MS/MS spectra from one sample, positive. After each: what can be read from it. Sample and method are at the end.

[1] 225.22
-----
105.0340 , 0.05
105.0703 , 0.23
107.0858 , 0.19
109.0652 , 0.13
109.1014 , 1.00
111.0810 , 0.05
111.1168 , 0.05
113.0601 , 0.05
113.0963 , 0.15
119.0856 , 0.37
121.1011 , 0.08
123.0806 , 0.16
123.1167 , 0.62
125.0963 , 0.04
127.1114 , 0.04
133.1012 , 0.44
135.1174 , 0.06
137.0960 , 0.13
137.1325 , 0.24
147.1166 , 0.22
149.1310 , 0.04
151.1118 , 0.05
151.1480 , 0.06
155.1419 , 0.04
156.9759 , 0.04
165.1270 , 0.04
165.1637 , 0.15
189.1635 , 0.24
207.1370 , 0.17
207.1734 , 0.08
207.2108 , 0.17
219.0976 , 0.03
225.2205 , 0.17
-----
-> By mass alone: 165.1637 C12H21+, 151.1480 C11H19+, 137.1325 C10H17+, 123.1167 C9H15+, 113.0963 C7H13O+, 109.1014 C8H13+. Observed at 321 s.

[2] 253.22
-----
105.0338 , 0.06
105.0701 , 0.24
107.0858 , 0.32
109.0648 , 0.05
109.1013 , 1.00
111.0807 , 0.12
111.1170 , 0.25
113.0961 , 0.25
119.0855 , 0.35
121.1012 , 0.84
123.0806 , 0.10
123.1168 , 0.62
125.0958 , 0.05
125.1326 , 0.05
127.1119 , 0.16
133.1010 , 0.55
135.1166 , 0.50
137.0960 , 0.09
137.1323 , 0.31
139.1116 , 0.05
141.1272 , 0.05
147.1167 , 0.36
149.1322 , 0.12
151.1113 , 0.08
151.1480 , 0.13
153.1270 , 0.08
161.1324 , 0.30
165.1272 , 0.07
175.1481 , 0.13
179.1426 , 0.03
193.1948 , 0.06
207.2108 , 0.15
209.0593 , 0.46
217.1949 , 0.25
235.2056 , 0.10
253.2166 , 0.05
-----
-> No annotation. Observed at 323 s.

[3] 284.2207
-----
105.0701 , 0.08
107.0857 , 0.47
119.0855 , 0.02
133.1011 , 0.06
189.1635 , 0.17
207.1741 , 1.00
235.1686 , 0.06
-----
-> By mass alone: 107.0857 C8H11+. Observed at 322 s.

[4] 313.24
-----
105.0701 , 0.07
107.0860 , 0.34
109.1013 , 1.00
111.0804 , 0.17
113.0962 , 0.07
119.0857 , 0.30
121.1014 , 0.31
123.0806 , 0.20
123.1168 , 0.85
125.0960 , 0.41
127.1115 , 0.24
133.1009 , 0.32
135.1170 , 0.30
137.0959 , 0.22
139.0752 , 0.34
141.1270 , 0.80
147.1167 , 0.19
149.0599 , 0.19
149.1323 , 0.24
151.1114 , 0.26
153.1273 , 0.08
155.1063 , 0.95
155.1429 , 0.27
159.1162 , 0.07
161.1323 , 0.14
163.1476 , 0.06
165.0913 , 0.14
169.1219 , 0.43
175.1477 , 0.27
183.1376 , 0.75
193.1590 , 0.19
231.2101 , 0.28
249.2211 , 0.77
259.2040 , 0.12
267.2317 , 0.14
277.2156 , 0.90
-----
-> By mass alone: 163.1476 C12H19+, 149.1323 C11H17+, 135.1170 C10H15+, 123.1168 C9H15+, 121.1014 C9H13+, 113.0962 C7H13O+, 111.0804 C7H11O+, 109.1013 C8H13+, 107.0860 C8H11+, 105.0701 C8H9+. Observed at 322 s.

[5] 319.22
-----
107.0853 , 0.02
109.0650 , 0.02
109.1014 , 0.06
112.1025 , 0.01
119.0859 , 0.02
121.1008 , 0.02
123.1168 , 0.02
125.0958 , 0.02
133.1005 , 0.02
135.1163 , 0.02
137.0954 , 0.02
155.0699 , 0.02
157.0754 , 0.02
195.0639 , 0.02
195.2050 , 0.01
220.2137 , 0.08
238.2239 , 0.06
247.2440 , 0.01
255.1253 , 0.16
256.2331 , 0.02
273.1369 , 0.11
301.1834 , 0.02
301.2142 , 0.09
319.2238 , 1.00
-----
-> By mass alone: 135.1163 C10H15+, 133.1005 C10H13+, 123.1168 C9H15+, 121.1008 C9H13+, 119.0859 C9H11+, 109.1014 C8H13+, 109.0650 C7H9O+, 107.0853 C8H11+. Observed at 323 s.

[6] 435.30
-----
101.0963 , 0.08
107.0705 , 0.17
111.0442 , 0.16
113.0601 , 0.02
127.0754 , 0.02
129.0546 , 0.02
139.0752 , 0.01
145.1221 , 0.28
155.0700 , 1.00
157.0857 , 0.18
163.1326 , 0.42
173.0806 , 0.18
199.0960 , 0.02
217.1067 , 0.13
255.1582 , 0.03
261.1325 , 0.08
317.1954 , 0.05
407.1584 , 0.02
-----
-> By mass alone: 163.1326 C8H19O3+, 157.0857 C8H13O3+, 155.0700 C8H11O3+, 145.1221 C8H17O2+, 111.0442 C6H7O2+, 107.0705 C4H11O3+, 101.0963 C6H13O+. Observed at 322 s.

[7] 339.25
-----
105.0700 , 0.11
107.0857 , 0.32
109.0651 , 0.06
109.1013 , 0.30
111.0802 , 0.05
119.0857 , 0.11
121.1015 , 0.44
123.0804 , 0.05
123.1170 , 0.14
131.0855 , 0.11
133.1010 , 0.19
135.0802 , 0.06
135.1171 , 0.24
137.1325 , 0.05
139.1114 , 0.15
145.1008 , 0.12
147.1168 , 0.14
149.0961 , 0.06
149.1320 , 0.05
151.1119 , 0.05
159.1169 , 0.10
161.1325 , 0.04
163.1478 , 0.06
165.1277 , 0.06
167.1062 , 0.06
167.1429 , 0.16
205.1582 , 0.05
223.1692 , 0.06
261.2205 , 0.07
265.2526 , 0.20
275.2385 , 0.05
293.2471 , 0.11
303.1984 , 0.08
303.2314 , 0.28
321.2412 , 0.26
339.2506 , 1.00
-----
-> By mass alone: 137.1325 C10H17+, 135.1171 C10H15+, 135.0802 C9H11O+, 133.1010 C10H13+, 131.0855 C10H11+, 123.1170 C9H15+, 123.0804 C8H11O+, 121.1015 C9H13+, 119.0857 C9H11+, 111.0802 C7H11O+, 109.1013 C8H13+, 109.0651 C7H9O+, 107.0857 C8H11+, 105.0700 C8H9+. Observed at 324 s.

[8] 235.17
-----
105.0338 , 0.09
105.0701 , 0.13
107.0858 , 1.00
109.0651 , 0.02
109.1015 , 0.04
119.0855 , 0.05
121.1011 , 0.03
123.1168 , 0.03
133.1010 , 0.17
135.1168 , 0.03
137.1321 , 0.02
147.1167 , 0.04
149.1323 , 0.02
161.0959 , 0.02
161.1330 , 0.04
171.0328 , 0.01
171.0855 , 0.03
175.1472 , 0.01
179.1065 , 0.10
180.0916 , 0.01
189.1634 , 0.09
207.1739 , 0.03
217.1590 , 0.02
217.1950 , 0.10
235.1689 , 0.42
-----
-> By mass alone: 133.1010 C10H13+, 107.0858 C8H11+, 105.0701 C8H9+. Observed at 323 s.

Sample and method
MS platform: qExactive
Sample: method: C18 reversed phase, positive mode, QExactive, data-dependent MS/MS; run type: blank
Dataset: Fermentation Festival Samples GNPS
Repository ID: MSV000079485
